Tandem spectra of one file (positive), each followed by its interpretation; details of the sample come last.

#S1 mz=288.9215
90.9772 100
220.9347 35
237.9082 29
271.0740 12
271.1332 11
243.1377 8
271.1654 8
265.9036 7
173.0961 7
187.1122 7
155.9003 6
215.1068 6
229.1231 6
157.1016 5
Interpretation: Likely inorganic or metal-containing ion. This scan alone may not settle the call. Elutes at 109 s.

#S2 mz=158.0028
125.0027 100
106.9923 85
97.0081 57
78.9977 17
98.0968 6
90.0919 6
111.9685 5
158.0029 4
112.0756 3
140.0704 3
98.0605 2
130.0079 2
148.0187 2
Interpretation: Unknown. Elutes at 115 s.

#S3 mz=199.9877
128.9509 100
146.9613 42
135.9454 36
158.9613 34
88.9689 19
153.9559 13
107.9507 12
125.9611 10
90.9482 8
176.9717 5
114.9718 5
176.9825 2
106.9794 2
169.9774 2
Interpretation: Likely inorganic or metal-containing ion. Elutes at 117 s.

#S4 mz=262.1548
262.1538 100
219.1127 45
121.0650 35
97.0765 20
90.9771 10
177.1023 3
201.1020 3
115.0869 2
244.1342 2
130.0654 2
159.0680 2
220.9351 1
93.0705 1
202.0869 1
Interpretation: Candidate ion formulas, none certain: C14H20N3O2+ (76% of fragment height). If C14H20N3O2+: assigned ions: 219.1127 C12H15N2O2+, 201.1020 C12H13N2O+, 177.1023 C10H13N2O+, 130.0654 C9H8N+, 121.0650 C8H9O+, 115.0869 C5H11N2O+, 97.0765 C5H9N2+. Elutes at 134 s.

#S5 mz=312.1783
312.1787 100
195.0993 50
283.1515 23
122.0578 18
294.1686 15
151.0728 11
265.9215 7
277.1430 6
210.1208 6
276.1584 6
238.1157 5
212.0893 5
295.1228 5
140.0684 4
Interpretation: Ion formula probably C14H27NNaO5+. Elutes at 138 s.
Peak formulas, by exact mass: 122.0578: C5H9NNaO+ | 140.0684: C5H11NNaO2+ | 151.0728: C7H12NaO2+ | 195.0993: C9H16NaO3+ | 212.0893: C8H15NNaO4+ | 283.1515: C13H24NaO5+ | 294.1686: C14H25NNaO4+ | 312.1787: C14H27NNaO5+ precursor

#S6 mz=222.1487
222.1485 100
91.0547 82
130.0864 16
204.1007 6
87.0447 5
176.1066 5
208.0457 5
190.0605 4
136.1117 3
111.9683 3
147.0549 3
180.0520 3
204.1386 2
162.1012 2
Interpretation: The ion is C13H20NO2+. This scan alone may not settle the call. Elutes at 138 s.
Peak formulas, by exact mass: 87.0447: C4H7O2+ | 91.0547: C7H7+ | 130.0864: C6H12NO2+ | 136.1117: C9H14N+ | 176.1066: C11H14NO+ | 222.1485: C13H20NO2+ precursor

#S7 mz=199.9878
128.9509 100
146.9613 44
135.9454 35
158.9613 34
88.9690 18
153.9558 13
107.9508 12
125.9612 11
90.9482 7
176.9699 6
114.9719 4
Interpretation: Likely inorganic or metal-containing ion. Elutes at 160 s.

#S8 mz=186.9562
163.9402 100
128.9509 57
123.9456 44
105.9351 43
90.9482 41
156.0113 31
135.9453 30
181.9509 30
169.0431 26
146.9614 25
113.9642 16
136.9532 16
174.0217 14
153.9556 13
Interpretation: Likely inorganic or metal-containing ion. Elutes at 161 s.

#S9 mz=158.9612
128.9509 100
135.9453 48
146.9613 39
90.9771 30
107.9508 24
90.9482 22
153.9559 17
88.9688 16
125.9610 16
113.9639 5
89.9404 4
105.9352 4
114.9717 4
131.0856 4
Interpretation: Likely inorganic or metal-containing ion. Elutes at 165 s.

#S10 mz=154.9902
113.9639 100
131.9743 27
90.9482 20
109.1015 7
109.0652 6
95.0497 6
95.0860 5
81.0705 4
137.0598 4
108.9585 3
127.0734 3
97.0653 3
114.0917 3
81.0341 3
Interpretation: Likely iron adduct ion: FeC4H7N2O+. Elutes at 165 s.

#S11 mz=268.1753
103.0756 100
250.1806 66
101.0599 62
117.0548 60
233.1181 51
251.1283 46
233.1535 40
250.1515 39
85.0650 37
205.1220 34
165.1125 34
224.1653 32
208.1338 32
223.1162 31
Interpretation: Ion formula probably C11H26NO6+. This scan alone may not settle the call. Elutes at 168 s.

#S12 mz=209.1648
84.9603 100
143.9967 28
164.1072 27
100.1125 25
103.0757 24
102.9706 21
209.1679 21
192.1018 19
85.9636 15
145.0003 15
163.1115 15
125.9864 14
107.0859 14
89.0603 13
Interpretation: Ion formula probably C12H21N2O+. This ion alone may not settle the call. Much of the strong signal is not assigned to this ion. Elutes at 169 s.

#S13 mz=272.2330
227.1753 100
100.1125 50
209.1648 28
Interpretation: Mass differences fit C2H7N to 227.1753. Candidate ion formulas, none certain: C14H30N3O2+ (100% of fragment height). The first would be C14H29N3O2 as [M+H]+. If C14H30N3O2+: fragments: 227.1753 C12H23N2O2+, 209.1648 C12H21N2O+, 100.1125 C6H14N+. Elutes at 171 s.

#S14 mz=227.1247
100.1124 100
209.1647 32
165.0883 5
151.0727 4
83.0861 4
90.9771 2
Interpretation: Ion formula probably C8H15N6O2+. This ion alone may not settle the call. Elutes at 172 s.
Peak formulas, by exact mass: 165.0883: C6H9N6+

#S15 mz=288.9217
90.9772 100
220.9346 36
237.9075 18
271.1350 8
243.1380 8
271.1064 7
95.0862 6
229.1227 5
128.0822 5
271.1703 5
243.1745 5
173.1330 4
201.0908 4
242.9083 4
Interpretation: Likely inorganic or metal-containing ion. This scan alone may not settle the call. Elutes at 173 s.

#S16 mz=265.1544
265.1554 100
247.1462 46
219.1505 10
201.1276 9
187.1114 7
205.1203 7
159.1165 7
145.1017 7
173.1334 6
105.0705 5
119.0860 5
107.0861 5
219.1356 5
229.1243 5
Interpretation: The ion is C14H21N2O3+. Elutes at 186 s.

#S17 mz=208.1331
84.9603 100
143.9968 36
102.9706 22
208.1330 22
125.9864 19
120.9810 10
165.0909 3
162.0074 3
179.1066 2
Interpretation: The ion is C12H18NO2+. This scan alone may not settle the call. Much of the strong signal is not assigned to this ion. Elutes at 186 s.

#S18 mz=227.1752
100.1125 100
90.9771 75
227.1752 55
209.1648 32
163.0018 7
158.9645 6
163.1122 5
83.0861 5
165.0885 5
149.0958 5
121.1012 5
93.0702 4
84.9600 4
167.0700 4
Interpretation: [M+H]+ of C12H22N2O2; best candidate, uncertain: 1,8-diazacyclotetradecane-2,7-dione, O=C1CCCCC(=O)NCCCCCCN1. Elutes at 189 s.
Ranked candidates for C12H22N2O2 [M+H]+: 1,8-diazacyclotetradecane-2,7-dione, O=C1CCCCC(=O)NCCCCCCN1: 61% | not listed: 39%
Peak formulas, by exact mass: 83.0861: C6H11+ | 93.0702: C7H9+ | 100.1125: C6H14N+ | 121.1012: C9H13+ | 149.0958: C10H13O+ | 163.1122: C11H15O+ | 209.1648: C12H21N2O+ | 227.1752: C12H23N2O2+ precursor

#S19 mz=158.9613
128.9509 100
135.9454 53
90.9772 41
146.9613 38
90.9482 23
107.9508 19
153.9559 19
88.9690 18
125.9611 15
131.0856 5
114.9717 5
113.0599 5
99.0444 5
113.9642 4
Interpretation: Likely inorganic or metal-containing ion. Elutes at 192 s.

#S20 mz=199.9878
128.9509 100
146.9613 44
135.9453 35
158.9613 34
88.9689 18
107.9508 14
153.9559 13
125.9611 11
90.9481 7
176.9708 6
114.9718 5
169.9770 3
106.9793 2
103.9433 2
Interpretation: Likely inorganic or metal-containing ion. Elutes at 201 s.

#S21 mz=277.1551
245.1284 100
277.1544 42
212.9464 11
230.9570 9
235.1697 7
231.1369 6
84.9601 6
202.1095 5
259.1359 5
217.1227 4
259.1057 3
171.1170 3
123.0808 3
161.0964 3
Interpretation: Ion formula probably C15H21N2O3+. This scan alone may not settle the call. Elutes at 225 s.
Peak formulas, by exact mass: 245.1284: C14H17N2O2+ | 277.1544: C15H21N2O3+ precursor

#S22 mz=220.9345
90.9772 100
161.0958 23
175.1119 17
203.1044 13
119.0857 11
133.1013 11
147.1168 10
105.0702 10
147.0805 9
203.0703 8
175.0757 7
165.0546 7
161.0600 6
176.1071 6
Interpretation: Not annotated. Elutes at 226 s.

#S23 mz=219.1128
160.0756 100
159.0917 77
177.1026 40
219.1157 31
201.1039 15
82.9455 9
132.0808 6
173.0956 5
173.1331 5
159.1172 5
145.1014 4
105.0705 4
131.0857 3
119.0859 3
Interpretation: Tentatively N-Acetylserotonin, CC(=O)NCCc1c[nH]c2ccc(O)cc12 or a related isomer (C12H14N2O2, [M+H]+). Class: Indoles and derivatives. Elutes at 231 s.
Ranked candidates for C12H14N2O2 [M+H]+: N-Acetylserotonin, CC(=O)NCCc1c[nH]c2ccc(O)cc12: 10% | N-[2-(2-oxo-1,3-dihydroindol-3-yl)ethyl]acetamide, CC(=O)NCCC1C(=O)Nc2ccccc21: 9% | 1-acetyl-1,2,3,3a,8,8ahexahydropyrrolo[2,3-b]indol-3a-ol, CC(=O)N1CCC2(O)c3ccccc3NC12: 4% | not listed: 77%
Peak formulas, by exact mass: 132.0808: C9H10N+ | 145.1014: C11H13+ | 159.0917: C10H11N2+ | 160.0756: C10H10NO+ | 177.1026: C10H13N2O+ | 219.1157: C12H15N2O2+ precursor

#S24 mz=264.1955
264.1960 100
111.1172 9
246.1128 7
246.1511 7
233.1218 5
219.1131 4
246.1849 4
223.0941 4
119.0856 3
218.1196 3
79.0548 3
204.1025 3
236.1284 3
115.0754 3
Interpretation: Ion formula probably C16H26NO2+. Elutes at 269 s.

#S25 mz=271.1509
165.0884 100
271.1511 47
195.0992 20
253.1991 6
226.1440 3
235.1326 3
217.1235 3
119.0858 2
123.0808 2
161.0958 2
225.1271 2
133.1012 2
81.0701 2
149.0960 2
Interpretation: Ion formula probably C10H19N6O3+. This ion alone may not settle the call. Elutes at 269 s.
Peak formulas, by exact mass: 165.0884: C6H9N6+ | 195.0992: C7H11N6O+ | 271.1511: C10H19N6O3+ precursor

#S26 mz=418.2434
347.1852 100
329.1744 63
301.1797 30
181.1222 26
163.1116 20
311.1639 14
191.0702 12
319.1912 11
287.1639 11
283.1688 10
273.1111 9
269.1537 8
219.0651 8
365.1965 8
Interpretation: Ion formula probably C20H36NO8+. Elutes at 270 s.
Peak formulas, by exact mass: 163.1116: C11H15O+ | 181.1222: C11H17O2+ | 191.0702: C11H11O3+ | 219.0651: C12H11O4+ | 269.1537: C18H21O2+ | 287.1639: C18H23O3+ | 301.1797: C19H25O3+ | 319.1912: C19H27O4+ | 329.1744: C20H25O4+ | 347.1852: C20H27O5+ | 365.1965: C20H29O6+

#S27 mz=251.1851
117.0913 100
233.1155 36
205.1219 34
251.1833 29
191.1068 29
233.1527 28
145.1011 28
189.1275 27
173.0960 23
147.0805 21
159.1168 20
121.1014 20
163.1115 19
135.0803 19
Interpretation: Likely formula C12H26O5 ([M+H]+, ion C12H27O5+). Elutes at 275 s.

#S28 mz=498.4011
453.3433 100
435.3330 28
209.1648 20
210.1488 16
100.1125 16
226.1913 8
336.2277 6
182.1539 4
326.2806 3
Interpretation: Fragments with one fitting formula: 100.1125 C6H14N+. Elutes at 279 s.

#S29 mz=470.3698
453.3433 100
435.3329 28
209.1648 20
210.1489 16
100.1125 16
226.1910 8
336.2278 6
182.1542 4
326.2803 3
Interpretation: [M+NH4]+ of C24H44N4O4; best candidate, uncertain: O=C1CCCCC(=O)NCCCCCCNC(=O)CCCCC(=O)NCCCCCCN1. Class: Lactams. Elutes at 279 s.
Ranked candidates for C24H44N4O4 [M+NH4]+: O=C1CCCCC(=O)NCCCCCCNC(=O)CCCCC(=O)NCCCCCCN1: 68% | not listed: 32%
Peak formulas, by exact mass: 100.1125: C6H14N+ | 209.1648: C12H21N2O+ | 210.1489: C12H20NO2+ | 435.3329: C24H43N4O3+ | 453.3433: C24H45N4O4+

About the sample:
Source given for the study: environmental samples
MS platform: Q Exactive
Preparation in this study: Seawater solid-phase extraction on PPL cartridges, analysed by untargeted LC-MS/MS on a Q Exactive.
Material: coastal sea water DOM
Extract: PPL solid-phase extraction
Dataset: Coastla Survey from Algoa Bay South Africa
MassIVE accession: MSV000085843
